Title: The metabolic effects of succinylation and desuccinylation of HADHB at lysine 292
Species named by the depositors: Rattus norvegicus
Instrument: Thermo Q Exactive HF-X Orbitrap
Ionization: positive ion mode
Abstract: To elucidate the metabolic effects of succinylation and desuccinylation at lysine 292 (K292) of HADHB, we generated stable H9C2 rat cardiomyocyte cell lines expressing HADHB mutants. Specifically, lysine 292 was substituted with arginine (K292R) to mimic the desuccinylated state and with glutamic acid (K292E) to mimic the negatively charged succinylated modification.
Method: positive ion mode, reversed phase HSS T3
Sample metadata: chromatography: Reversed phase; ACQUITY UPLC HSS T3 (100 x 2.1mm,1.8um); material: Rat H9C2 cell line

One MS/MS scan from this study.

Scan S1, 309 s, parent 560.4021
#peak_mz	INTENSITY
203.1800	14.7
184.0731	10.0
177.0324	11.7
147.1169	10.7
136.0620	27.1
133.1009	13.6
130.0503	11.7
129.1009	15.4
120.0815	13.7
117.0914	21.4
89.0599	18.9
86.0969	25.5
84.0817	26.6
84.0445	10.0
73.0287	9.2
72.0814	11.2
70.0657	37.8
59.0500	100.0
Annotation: Low-mass fragments fit 147.1169 C11H15+, 136.0620 C5H6N5+, 130.0503 C5H8NO3+, 120.0815 C8H10N+, 117.0914 C6H13O2+, 89.0599 C4H9O2+, 86.0969 C5H12N+, 84.0445 C4H6NO+, 73.0287 C3H5O2+, 72.0814 C4H10N+, 70.0657 C4H8N+.
